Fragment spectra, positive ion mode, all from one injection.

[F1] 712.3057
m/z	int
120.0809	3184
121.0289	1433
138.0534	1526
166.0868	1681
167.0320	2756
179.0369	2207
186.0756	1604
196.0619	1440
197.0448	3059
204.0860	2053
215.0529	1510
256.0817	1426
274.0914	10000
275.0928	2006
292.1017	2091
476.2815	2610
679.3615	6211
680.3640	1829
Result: Low-mass fragments fit 166.0868 C9H12NO2+, 120.0809 C8H10N+. Elutes at 41 s.

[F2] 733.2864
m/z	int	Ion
126.0555	1594	C6H8NO2+
138.0551	2231	C7H8NO2+
167.0338	3130	C8H7O4+
186.0755	3093	C8H12NO4+
197.0411	2102	C4H9N2O7+
204.0859	7344	C8H14NO5+
207.0976	2408	C7H15N2O5+
215.0557	1594	C9H11O6+
232.0827	1747
256.0828	1630	C14H12N2O3+•
274.0906	10000	C11H16NO7+
292.1020	4487	C11H18NO8+
308.1490	1594	C16H22NO5+
399.1809	1357	C23H27O6+
440.1893	1499
482.2191	1913
518.2468	2693	C23H38N2O11+•
519.2456	1405	C27H37NO9+•
Result: Ion formula probably C28H49N2O20+. Elutes at 43 s.

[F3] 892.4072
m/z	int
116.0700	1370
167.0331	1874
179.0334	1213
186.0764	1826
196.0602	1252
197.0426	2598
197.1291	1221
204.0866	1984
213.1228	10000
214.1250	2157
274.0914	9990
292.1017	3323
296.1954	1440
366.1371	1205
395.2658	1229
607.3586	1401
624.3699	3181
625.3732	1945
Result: Low-mass fragments fit 116.0700 C5H10NO2+. Elutes at 109 s.

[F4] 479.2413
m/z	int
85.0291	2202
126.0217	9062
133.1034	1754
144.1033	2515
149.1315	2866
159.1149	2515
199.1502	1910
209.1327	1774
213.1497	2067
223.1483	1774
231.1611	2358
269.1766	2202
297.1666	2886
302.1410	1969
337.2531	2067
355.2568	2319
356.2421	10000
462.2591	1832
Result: Low-mass fragments fit 85.0291 C4H5O2+. Elutes at 122 s.

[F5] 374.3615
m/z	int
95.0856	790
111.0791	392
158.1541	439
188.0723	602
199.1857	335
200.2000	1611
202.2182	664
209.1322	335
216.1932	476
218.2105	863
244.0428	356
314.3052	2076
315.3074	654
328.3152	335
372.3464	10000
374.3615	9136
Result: Ion formula probably C22H48NO3+. Elutes at 130 s.

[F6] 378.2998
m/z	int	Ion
91.0540	1256	C7H7+
174.0915	938	C11H12NO+
188.1060	899	C12H14NO+
201.1144	620
202.1223	10000	C13H16NO+
203.1254	1510
216.1384	1708
217.1433	511
234.0933	775
268.2260	460	C16H30NO2+
270.2415	452	C16H32NO2+
286.2362	2161	C16H32NO3+
378.2986	2070	precursor
Result: Ion formula probably C23H40NO3+. Elutes at 136 s.

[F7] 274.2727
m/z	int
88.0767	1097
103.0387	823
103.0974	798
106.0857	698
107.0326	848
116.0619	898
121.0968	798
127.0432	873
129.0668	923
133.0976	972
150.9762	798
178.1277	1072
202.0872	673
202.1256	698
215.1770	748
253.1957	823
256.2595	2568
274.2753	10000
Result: Low-mass fragments fit 106.0857 C4H12NO2+, 103.0974 C3H11N4+. Elutes at 166 s.

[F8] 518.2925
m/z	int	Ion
107.0870	3721
109.1015	3745	C8H13+
126.0205	4314
131.0856	3601	C10H11+
161.0952	6045	C11H13O+
165.0916	3862	C10H13O2+
173.0959	5474	C12H13O+
175.1121	3721	C12H15O+
187.1466	4241
209.1326	4788	C16H17+
213.1268	3530	C15H17O+
215.1410	4075
241.1940	4834	C18H25+
267.1736	4739	C19H23O+
269.1888	3982	C19H25O+
365.2829	6895	C26H37O+
393.2761	10000
395.2945	7227	C27H39O2+
Result: Ion formula probably C29H44NO5S+. Elutes at 169 s.

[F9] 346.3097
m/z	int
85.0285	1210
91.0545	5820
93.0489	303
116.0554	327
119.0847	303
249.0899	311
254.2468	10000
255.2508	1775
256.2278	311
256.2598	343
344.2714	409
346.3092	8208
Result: Candidate ion formulas, none certain: C23H40NO+ (36% of fragment height). The first would be C23H39NO as [M+H]+. If C23H40NO+: peaks explained: 254.2468 C16H32NO+, 91.0545 C7H7+. Elutes at 177 s.

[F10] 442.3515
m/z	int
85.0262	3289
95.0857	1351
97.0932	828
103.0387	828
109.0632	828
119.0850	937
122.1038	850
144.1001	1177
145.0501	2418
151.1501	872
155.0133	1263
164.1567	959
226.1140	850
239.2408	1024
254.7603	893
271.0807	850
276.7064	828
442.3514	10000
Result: Ion formula probably C25H48NO5+. Elutes at 231 s.

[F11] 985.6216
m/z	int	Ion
164.0072	397
341.3023	560
443.2557	700
444.2471	412	C20H40NNaO6P+
461.2624	4448
462.2660	1073
482.3314	552
496.3394	334
504.2323	568
504.3041	10000
505.3075	2146
506.2632	459
506.3126	474
546.3478	459
Result: Ion formula probably C46H96N2NaO14P2+. Elutes at 255 s.

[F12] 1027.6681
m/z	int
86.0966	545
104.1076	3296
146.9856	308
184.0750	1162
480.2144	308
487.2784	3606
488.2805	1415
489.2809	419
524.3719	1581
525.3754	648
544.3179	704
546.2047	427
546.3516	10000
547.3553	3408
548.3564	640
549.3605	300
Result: Low-mass fragments fit 104.1076 C5H14NO+, 86.0966 C5H12N+. Elutes at 257 s.

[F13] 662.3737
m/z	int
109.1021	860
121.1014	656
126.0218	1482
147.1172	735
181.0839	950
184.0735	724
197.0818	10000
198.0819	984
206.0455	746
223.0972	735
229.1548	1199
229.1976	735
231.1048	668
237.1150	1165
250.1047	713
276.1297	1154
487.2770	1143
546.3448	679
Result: Low-mass fragments fit 147.1172 C11H15+, 121.1014 C9H13+. Elutes at 264 s.

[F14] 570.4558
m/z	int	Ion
89.0491	1161
89.0607	3662
90.0594	1086
131.0730	909
133.0851	10000	C6H13O3+
133.1160	985
134.0931	1212
177.1109	2374
178.1189	859
195.1229	859	C8H19O5+
211.0375	1010
239.1486	1237	C10H23O6+
280.0455	1111
283.1793	934
300.2833	859
371.2274	2751	C16H35O9+
372.2269	1768
513.2970	1161
Result: Ion formula probably C29H64NO9+. Elutes at 295 s.
Chance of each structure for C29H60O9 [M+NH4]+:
- CCCCCCCCCCCCCOCCOCCOCCOCCOCCOCCOCCOCCO, p=0.16
- CC(C)CCCCCCCCCCOCCOCCOCCOCCOCCOCCOCCOCCO, p=0.05
- other, p=0.79

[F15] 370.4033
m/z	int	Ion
81.0697	364	C6H9+
97.0913	409
102.0918	761	C5H12NO+
109.1031	352
118.0864	352
127.9675	352
170.1925	443
172.2059	728	C11H26N+
184.2076	773
190.1677	421
212.2361	2886	C14H30N+
213.2377	534
228.1860	364
228.2316	591	C14H30NO+
230.2486	4421	C14H32NO+
312.3629	2512	C21H46N+
313.3741	421
370.4039	10000	precursor
Result: Ion C24H52NO+, likely [M]+ of C24H52NO; structure open. Class: Organonitrogen compounds. Elutes at 323 s.
Chance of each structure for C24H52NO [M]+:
- CCCCCCCCCC[N+](C)(CCCCCCCCCC)CC(C)O (in silico), p=0.20
- didecyl-(3-hydroxypropyl)-methylazanium, CCCCCCCCCC[N+](C)(CCCO)CCCCCCCCCC, p=0.11
- other, p=0.69

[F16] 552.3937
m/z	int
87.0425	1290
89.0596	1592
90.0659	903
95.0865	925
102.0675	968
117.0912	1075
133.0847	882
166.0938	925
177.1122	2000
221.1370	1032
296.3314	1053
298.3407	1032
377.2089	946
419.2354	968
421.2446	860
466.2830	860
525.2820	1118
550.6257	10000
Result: Low-mass fragments fit 117.0912 C6H13O2+, 89.0596 C4H9O2+. Elutes at 407 s.

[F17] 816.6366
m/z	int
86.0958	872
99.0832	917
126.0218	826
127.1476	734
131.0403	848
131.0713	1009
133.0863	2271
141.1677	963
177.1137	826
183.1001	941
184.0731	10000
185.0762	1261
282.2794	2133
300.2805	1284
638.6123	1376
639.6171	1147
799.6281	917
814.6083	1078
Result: Low-mass fragments fit 133.0863 C6H13O3+, 127.1476 C9H19+, 86.0958 C5H12N+. Elutes at 417 s.

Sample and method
Organism: Mus musculus
MS platform: impact
Run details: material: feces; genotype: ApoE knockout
Project: ApoE-Knockout Mice Hypoxia Antibiotics
